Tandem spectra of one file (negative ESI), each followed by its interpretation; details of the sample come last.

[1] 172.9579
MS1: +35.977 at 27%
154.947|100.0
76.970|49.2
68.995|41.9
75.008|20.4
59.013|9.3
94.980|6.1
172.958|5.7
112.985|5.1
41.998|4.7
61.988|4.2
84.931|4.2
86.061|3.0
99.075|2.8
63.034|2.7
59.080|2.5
Likely inorganic or metal-containing ion. RT 424 s. Collision energy 35.

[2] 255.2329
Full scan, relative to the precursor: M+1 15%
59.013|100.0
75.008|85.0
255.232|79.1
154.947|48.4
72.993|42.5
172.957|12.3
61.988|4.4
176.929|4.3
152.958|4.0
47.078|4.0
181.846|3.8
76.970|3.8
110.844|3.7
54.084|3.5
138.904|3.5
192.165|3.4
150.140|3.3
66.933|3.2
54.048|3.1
Ion C16H31O2-, likely [M-H]- of C16H32O2; structure open. Much of the strong signal is not assigned to this ion. RT 426 s. Collision energy 35.

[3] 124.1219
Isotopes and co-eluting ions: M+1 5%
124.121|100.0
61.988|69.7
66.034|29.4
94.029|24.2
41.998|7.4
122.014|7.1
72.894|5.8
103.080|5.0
No confident formula. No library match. RT 427 s. Collision energy 35.

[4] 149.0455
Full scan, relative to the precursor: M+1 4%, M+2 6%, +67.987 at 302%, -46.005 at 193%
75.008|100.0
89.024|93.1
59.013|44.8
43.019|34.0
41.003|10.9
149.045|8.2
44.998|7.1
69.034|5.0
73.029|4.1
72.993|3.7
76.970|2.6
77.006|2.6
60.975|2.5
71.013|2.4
Losses from the precursor: C2H4O2 to 89.024. Ion formula probably C5H9O5-. Another ion of the same compound would help confirm this. RT 427 s. Collision energy 35.

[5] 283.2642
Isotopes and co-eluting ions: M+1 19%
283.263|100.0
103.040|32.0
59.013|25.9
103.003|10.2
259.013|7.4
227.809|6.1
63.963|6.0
The ion is C18H35O2-. RT 428 s. Collision energy 35.

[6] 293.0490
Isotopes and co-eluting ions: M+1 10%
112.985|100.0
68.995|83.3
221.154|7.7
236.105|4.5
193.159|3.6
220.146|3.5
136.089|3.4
Losses from the precursor: C6H12O6 to 112.985. Tentatively O=C(OCC(O)C(O)C(O)CO)C(F)(F)F (C7H11F3O6, [M+HCOO]-). RT 428 s. Collision energy 35.
Ranked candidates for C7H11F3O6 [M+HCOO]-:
- O=C(OCC(O)C(O)C(O)CO)C(F)(F)F, p=63%
- other, p=37%

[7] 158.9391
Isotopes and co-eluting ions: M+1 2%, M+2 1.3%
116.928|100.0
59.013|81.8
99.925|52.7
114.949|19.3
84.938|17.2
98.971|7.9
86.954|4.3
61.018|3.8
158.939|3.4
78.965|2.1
Likely inorganic or metal-containing ion. RT 428 s. Collision energy 35.

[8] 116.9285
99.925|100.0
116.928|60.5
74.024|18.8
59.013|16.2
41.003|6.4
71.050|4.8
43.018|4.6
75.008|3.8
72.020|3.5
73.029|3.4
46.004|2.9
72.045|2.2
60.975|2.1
No confident formula. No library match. RT 429 s. Collision energy 35.

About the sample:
Source: Homo sapiens
Acquired on: Thermo Orbitrap Fusion Lumos Tribrid
Preparation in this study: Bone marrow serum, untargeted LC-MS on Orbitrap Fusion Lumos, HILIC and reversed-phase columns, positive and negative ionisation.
This injection: method: HILIC negative; material: bone marrow serum; time: day 28 after CAR T infusion; clinical group: leukemia, long-term responder to CD19 CAR T therapy; treatment: CD19 CAR T cell therapy
Data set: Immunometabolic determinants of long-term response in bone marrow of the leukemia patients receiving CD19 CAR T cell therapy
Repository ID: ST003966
